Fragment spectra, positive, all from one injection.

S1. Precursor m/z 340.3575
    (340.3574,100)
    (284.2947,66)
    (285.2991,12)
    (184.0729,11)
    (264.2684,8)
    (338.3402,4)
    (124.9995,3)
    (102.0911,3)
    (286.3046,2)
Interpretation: C22H46NO+; most likely C22H45NO as [M+H]+. No structure assigned. This scan alone may not settle the call. Retention 592 s.
Peak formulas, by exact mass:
  340.3574 = precursor
  284.2947 = C18H38NO+ (loss of C4H8)
Possible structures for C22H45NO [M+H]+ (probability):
  N-butyloctadecanamide, CCCCCCCCCCCCCCCCCC(=O)NCCCC, p=0.11
  other, p=0.89

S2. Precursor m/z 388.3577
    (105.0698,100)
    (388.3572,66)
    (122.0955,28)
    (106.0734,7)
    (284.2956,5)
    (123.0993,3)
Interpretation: Tentatively N-(2-phenylethyl)octadecanamide, CCCCCCCCCCCCCCCCCC(=O)NCCc1ccccc1 or a related isomer (C26H45NO, [M+H]+). The candidate was generated in silico. Likely class: Fatty Acyls. Retention 596 s.
Peak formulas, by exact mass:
  388.3572 = precursor
  284.2956 = C18H38NO+
  122.0955 = C8H12N+
  105.0698 = C8H9+
Possible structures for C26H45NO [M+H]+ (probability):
  N-(2-phenylethyl)octadecanamide, CCCCCCCCCCCCCCCCCC(=O)NCCc1ccccc1 (in silico), p=0.68
  other, p=0.32

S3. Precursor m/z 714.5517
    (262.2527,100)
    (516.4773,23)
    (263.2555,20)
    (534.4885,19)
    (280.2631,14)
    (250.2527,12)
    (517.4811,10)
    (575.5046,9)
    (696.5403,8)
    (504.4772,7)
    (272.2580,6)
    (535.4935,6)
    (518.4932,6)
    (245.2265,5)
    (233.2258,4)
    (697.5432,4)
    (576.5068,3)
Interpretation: Tentatively the lipid HexCer 34:2;O3 (C40H75NO9, [M+H]+). Retention 599 s.
Peak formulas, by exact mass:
  696.5403 = C40H74NO8+ (loss of H2O)
  575.5046 = C37H67O4+
  534.4885 = C34H64NO3+
  518.4932 = C34H64NO2+
  516.4773 = C34H62NO2+
  504.4772 = C33H62NO2+
  280.2631 = C18H34NO+
  272.2580 = C16H34NO2+
  262.2527 = C18H32N+
  250.2527 = C17H32N+
  245.2265 = C18H29+

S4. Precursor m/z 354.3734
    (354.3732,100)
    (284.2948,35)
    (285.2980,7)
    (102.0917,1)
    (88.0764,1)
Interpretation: C23H48NO+; most likely C23H47NO as [M+H]+. No structure assigned. Likely class: Fatty Acyls. Retention 604 s.
Peak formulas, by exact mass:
  354.3732 = precursor
  284.2948 = C18H38NO+ (loss of C5H10)
Possible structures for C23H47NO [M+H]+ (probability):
  amylamine-C18:0, CCCCCCCCCCCCCCCCCC(=O)NCCCCC, p=0.30
  N-(3-methylbutyl)octadecanamide, CCCCCCCCCCCCCCCCCC(=O)NCCC(C)C, p=0.14
  CCCCCNC(=O)CCCCCCCCCCCCCCC(C)C (in silico), p=0.05
  CCCCCCCCCCCCCCCCCC(=O)NCC(C)CC (in silico), p=0.04
  other, p=0.47

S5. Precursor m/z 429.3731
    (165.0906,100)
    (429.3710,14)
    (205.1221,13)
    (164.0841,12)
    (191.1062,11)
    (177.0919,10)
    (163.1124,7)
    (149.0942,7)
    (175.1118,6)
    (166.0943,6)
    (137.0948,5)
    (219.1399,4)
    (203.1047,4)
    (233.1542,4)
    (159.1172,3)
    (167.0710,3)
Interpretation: C29H49O2+; most likely C29H48O2 as [M+H]+. No structure assigned. Likely class: Prenol lipids. Retention 605 s.
Peak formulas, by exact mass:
  429.3710 = precursor
  233.1542 = C15H21O2+
  205.1221 = C13H17O2+
  191.1062 = C12H15O2+
  175.1118 = C12H15O+
  165.0906 = C10H13O2+
  163.1124 = C11H15O+
Possible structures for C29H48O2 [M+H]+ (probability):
  C=C(C)CCCC(C)CCCC(C)CCCC1(C)CCc2c(C)c(O)c(C)c(C)c2O1, p=0.30
  C=C(C)C(CCC(C)CCCC(C)C)CCC1(C)CCc2c(C)c(O)c(C)c(C)c2O1, p=0.03
  other, p=0.67

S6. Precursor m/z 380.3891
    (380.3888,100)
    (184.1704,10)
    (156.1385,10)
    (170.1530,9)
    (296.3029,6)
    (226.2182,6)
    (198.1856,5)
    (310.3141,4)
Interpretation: C25H50NO+; most likely C25H49NO as [M+H]+. No structure assigned. Retention 609 s.
Peak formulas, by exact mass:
  380.3888 = precursor
  198.1856 = C12H24NO+
  184.1704 = C11H22NO+
  170.1530 = C10H20NO+
  156.1385 = C9H18NO+
Possible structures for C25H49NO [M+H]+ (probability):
  N-[(Z)-octadec-9-enyl]heptanamide, CCCCCCCCC=CCCCCCCCCNC(=O)CCCCCC, p=0.15
  N-butylhenicos-9-enamide, CCCCCCCCCCCC=CCCCCCCCC(=O)NCCCC, p=0.09
  amylamine-C20:1, CCCCCCCCC=CCCCCCCCCCC(=O)NCCCCC, p=0.03
  N-propyldocos-13-enamide, CCCCCCCCC=CCCCCCCCCCCCC(=O)NCCC, p=0.03
  N-heptyloctadec-9-enamide, CCCCCCCCC=CCCCCCCCC(=O)NCCCCCCC, p=0.03
  other, p=0.67

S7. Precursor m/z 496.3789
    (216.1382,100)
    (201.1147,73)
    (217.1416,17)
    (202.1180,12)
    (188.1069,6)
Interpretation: Best ion formula, uncertain: C32H50NO3+. Retention 610 s.
Peak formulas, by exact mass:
  216.1382 = C14H18NO+
  201.1147 = C13H15NO+•
  188.1069 = C12H14NO+

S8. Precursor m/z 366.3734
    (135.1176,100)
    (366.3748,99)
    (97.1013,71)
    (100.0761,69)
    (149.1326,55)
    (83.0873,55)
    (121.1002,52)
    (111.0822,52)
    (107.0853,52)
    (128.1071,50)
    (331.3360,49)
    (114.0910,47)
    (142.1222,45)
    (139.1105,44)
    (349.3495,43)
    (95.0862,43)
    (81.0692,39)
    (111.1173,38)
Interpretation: Tentatively the lipid FA 24:1 amide (C24H47NO, [M+H]+). Retention 620 s.
Peak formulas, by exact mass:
  366.3748 = precursor
  331.3360 = C24H43+ (loss of H2O + NH3)
  149.1326 = C11H17+
  142.1222 = C8H16NO+
  135.1176 = C10H15+
  128.1071 = C7H14NO+
  121.1002 = C9H13+
  114.0910 = C6H12NO+
  111.1173 = C8H15+
  107.0853 = C8H11+
  100.0761 = C5H10NO+
  97.1013 = C7H13+
  95.0862 = C7H11+
  81.0692 = C6H9+

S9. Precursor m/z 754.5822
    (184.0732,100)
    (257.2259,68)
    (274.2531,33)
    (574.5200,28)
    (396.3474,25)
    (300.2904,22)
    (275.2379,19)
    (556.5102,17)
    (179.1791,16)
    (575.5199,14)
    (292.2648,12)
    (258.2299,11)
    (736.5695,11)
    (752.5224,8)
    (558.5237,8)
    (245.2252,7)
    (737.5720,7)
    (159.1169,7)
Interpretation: Losses from the precursor: H2O to 736.5695, C6H12O6 to 574.5200. Fragments with one fitting formula: 159.1169 C12H15+. Formula: undetermined. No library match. Retention 625 s.

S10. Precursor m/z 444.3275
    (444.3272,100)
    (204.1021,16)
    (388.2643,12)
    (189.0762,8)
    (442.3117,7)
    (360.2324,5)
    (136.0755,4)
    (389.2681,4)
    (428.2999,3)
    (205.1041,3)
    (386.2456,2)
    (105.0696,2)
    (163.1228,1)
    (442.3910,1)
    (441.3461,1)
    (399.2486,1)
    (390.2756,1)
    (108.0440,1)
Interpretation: Losses from the precursor: C4H8 to 388.2643. Fragments with one fitting formula: 163.1228 C10H15N2+, 136.0755 C8H10NO+, 105.0696 C8H9+. Commonly read as 136.0755 (tyrosine immonium), though other structures fit. Formula: undetermined. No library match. Retention 634 s.

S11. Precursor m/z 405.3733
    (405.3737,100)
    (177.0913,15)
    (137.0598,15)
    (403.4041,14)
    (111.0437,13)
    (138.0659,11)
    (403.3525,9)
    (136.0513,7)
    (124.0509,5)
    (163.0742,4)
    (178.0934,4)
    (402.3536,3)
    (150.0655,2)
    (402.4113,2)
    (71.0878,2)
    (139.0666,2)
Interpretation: Best ion formula, uncertain: C27H49O2+. This scan alone may not settle the call. Retention 635 s.

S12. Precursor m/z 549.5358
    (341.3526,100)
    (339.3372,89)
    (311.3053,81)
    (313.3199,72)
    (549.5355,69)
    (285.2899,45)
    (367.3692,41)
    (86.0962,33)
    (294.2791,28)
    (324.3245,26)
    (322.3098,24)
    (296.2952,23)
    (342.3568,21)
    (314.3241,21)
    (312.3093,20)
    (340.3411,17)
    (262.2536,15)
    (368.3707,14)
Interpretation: C35H69N2O2+; most likely C35H68N2O2 as [M+H]+. No structure assigned. Retention 639 s.
Peak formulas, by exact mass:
  549.5355 = precursor
  367.3692 = C23H47N2O+
  341.3526 = C21H45N2O+
  339.3372 = C21H43N2O+
  322.3098 = C21H40NO+
  313.3199 = C19H41N2O+
  311.3053 = C19H39N2O+
  296.2952 = C19H38NO+
  294.2791 = C19H36NO+
  285.2899 = C17H37N2O+
  262.2536 = C18H32N+
  86.0962 = C5H12N+
Possible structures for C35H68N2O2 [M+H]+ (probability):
  CCCCC=CCCCCCCCC(=O)NCCCCCNC(=O)CCCCCCCCCCCCCCC (in silico), p=0.15
  other, p=0.85

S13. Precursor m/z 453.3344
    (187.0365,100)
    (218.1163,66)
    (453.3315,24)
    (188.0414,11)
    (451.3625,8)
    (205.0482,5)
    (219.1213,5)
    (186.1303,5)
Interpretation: Best ion formula, uncertain: C28H46NaO3+. Another ion of the same compound would help confirm this. Retention 640 s.
Peak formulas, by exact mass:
  453.3315 = precursor
  187.0365 = C9H8NaO3+

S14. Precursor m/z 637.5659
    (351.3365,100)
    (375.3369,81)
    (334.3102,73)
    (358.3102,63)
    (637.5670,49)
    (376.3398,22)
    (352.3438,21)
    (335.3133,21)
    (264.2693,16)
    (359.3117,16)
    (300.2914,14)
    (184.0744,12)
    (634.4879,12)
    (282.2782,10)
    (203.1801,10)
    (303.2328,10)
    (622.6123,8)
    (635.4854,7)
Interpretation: Candidate ion formulas, none certain: C42H73N2O2+ (59% of fragment height). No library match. Retention 644 s.

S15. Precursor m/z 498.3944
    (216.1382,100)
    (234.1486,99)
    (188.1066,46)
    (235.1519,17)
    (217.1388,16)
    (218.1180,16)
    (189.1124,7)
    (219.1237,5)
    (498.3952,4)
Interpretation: Best ion formula, uncertain: C32H52NO3+. Retention 644 s.
Peak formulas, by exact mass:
  498.3952 = precursor
  234.1486 = C14H20NO2+
  218.1180 = C13H16NO2+
  216.1382 = C14H18NO+
  188.1066 = C12H14NO+

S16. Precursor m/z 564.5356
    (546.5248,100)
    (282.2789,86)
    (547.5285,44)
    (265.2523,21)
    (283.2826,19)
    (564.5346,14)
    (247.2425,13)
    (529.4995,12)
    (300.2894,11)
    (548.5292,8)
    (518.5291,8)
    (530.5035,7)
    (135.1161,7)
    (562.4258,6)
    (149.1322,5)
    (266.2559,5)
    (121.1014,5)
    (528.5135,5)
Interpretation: Likely the lipid Cer 36:2;O2 (C36H69NO3, [M+H]+). Retention 646 s.
Peak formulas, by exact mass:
  564.5346 = precursor
  546.5248 = C36H68NO2+ (loss of H2O)
  529.4995 = C36H65O2+ (loss of H2O + NH3)
  528.5135 = C36H66NO+ (loss of 2 H2O)
  518.5291 = C35H68NO+ (loss of CH2O2)
  300.2894 = C18H38NO2+
  282.2789 = C18H36NO+
  265.2523 = C18H33O+
  247.2425 = C18H31+
  149.1322 = C11H17+
  135.1161 = C10H15+
  121.1014 = C9H13+

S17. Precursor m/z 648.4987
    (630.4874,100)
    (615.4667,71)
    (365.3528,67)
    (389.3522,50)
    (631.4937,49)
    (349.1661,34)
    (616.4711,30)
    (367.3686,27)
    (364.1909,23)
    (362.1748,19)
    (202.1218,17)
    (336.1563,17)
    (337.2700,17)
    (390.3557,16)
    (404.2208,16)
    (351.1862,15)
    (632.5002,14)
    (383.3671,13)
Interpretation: Best ion formula, uncertain: C42H66NO4+. Retention 647 s.
Peak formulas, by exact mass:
  630.4874 = C42H64NO3+ (loss of H2O)
  615.4667 = C41H61NO3+•
  383.3671 = C28H47+
  364.1909 = C23H26NO3+
  349.1661 = C22H23NO3+•
  202.1218 = C13H16NO+

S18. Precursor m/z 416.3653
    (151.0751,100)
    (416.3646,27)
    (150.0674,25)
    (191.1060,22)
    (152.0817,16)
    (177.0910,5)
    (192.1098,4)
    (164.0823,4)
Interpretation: Fragments with one fitting formula: 152.0817 C7H10N3O+. Candidate ion formulas, none certain: C24H51NO2P+ (66% of fragment height). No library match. Retention 651 s.

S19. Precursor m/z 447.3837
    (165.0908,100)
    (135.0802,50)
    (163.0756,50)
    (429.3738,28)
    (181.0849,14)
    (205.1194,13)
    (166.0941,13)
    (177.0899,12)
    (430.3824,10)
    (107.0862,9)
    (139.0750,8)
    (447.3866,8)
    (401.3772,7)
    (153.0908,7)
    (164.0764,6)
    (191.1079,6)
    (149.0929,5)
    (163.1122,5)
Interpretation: C29H51O3+; most likely C29H50O3 as [M+H]+. No structure assigned. Retention 657 s.
Peak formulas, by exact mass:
  447.3866 = precursor
  429.3738 = C29H49O2+ (loss of H2O)
  401.3772 = C28H49O+ (loss of CH2O2)
  181.0849 = C10H13O3+
  165.0908 = C10H13O2+
  163.1122 = C11H15O+
  163.0756 = C10H11O2+
  153.0908 = C9H13O2+
  139.0750 = C8H11O2+
  135.0802 = C9H11O+
  107.0862 = C8H11+
Possible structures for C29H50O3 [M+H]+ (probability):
  Tocopherylquinone, CC1=C(C)C(=O)C(CCC(C)(O)CCCC(C)CCCC(C)CCCC(C)C)=C(C)C1=O, p=0.50
  CC1=C(C)C(=O)C2(CCC(C)CCCC(C)CCCC(C)CCCC(C)C)OC2(C)C1=O, p=0.06
  CC1=C(C)C2=C(CCC(C)(CCCC(C)CCCC(C)CCCC(C)C)O2)C(C)(O)C1=O, p=0.06
  Cc1c(O)c(C)c2c(c1CO)OC(C)(CCCC(C)CCCC(C)CCCC(C)C)CC2, p=0.05
  CC1=C(C)C(C)(O)C(=O)C2=C1OC(C)(CCCC(C)CCCC(C)CCCC(C)C)CC2, p=0.04
  other, p=0.29

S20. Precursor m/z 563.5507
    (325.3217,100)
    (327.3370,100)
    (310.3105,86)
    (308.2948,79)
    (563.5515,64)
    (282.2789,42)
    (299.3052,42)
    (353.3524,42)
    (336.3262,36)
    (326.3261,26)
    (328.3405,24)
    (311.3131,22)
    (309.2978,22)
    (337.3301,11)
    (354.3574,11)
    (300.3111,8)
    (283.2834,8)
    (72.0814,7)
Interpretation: C36H71N2O2+; most likely C36H70N2O2 as [M+H]+. No structure assigned. Retention 664 s.
Peak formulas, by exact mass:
  563.5515 = precursor
  353.3524 = C22H45N2O+
  336.3262 = C22H42NO+
  327.3370 = C20H43N2O+
  325.3217 = C20H41N2O+
  310.3105 = C20H40NO+
  308.2948 = C20H38NO+
  299.3052 = C18H39N2O+
  282.2789 = C18H36NO+
  72.0814 = C4H10N+
Possible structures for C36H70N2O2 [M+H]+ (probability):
  CCCCCCC=CCCCCCCCC(=O)NCCCCNC(=O)CCCCCCCCCCCCCCC (in silico), p=0.14
  N-[2-(hexadecanoylamino)ethyl]octadec-9-enamide, CCCCCCCCC=CCCCCCCCC(=O)NCCNC(=O)CCCCCCCCCCCCCCC, p=0.08
  CCCCCCCCC=CCCCCCCCC(=O)NCCCCNC(=O)CCCCCCCCCCCCC (in silico), p=0.06
  other, p=0.72

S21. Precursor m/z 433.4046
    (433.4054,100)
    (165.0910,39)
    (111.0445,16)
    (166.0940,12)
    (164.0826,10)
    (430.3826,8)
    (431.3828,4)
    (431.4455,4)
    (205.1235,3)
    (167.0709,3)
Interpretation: Tentatively 5-Tricosyl-1,3-benzenediol, CCCCCCCCCCCCCCCCCCCCCCCc1cc(O)cc(O)c1 or a related isomer (C29H52O2, [M+H]+). Likely class: Phenols. This scan alone may not settle the call. Retention 664 s.
Peak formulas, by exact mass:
  433.4054 = precursor
  165.0910 = C10H13O2+
  111.0445 = C6H7O2+
Possible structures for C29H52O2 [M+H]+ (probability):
  5-Tricosyl-1,3-benzenediol, CCCCCCCCCCCCCCCCCCCCCCCc1cc(O)cc(O)c1, p=0.58
  4-tricosylbenzene-1,3-diol, CCCCCCCCCCCCCCCCCCCCCCCc1ccc(O)cc1O, p=0.07
  other, p=0.35

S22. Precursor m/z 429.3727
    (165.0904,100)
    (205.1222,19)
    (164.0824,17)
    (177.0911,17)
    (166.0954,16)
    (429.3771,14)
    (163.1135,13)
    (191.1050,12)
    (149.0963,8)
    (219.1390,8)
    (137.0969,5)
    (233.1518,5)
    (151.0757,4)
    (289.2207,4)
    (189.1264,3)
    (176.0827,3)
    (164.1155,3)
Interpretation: C29H49O2+; most likely C29H48O2 as [M+H]+. No structure assigned. Likely class: Prenol lipids. Retention 668 s.
Peak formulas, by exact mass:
  429.3771 = precursor
  205.1222 = C13H17O2+
  177.0911 = C11H13O2+
  165.0904 = C10H13O2+
  164.0824 = C10H12O2+•
  149.0963 = C10H13O+
  137.0969 = C9H13O+
Possible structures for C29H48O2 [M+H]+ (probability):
  C=C(C)CCCC(C)CCCC(C)CCCC1(C)CCc2c(C)c(O)c(C)c(C)c2O1, p=0.30
  C=C(C)C(CCC(C)CCCC(C)C)CCC1(C)CCc2c(C)c(O)c(C)c(C)c2O1, p=0.03
  other, p=0.67

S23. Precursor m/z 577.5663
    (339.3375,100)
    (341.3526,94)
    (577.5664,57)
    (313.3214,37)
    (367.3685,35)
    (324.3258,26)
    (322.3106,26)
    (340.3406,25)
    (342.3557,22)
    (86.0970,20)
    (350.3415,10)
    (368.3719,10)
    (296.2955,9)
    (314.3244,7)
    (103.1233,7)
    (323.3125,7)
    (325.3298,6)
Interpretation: C37H73N2O2+; most likely C37H72N2O2 as [M+H]+. No structure assigned. Retention 672 s.
Peak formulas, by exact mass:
  577.5664 = precursor
  367.3685 = C23H47N2O+
  350.3415 = C23H44NO+
  341.3526 = C21H45N2O+
  339.3375 = C21H43N2O+
  324.3258 = C21H42NO+
  322.3106 = C21H40NO+
  313.3214 = C19H41N2O+
  296.2955 = C19H38NO+
  103.1233 = C5H15N2+
  86.0970 = C5H12N+
Possible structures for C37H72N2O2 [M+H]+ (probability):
  CCCCCCC=CCCCCCCCC(=O)NCCCCCNC(=O)CCCCCCCCCCCCCCC (in silico), p=0.21
  other, p=0.79

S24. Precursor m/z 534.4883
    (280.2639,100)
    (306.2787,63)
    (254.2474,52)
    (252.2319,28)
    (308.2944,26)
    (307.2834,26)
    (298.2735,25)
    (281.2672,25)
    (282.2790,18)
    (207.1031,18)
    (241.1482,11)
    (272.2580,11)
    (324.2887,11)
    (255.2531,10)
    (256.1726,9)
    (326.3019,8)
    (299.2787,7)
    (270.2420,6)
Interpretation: Best ion formula, uncertain: C34H64NO3+. Retention 673 s.
Peak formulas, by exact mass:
  324.2887 = C20H38NO2+
  308.2944 = C20H38NO+
  306.2787 = C20H36NO+
  298.2735 = C18H36NO2+
  282.2790 = C18H36NO+
  280.2639 = C18H34NO+
  272.2580 = C16H34NO2+
  270.2420 = C16H32NO2+
  254.2474 = C16H32NO+
  252.2319 = C16H30NO+

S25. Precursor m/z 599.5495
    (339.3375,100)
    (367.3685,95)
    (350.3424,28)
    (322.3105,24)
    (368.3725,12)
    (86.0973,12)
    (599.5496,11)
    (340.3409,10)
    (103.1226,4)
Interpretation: Best ion formula, uncertain: C37H72N2NaO2+. Another ion of the same compound would help confirm this. Retention 677 s.
Peak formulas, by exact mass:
  599.5496 = precursor
  367.3685 = C23H47N2O+
  350.3424 = C23H44NO+
  339.3375 = C21H43N2O+
  322.3105 = C21H40NO+
  103.1226 = C5H15N2+
  86.0973 = C5H12N+

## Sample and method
Source given for the study: food metagenome
Instrument: maXis
Setting: solid material, frozen
Material: Fish_based_zoo
Food category: food_source_complex
Extract: ethanol-water (19:1)
Method: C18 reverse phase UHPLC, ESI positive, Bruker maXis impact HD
Dataset: GFOP - Food - Beverage - Data set 1
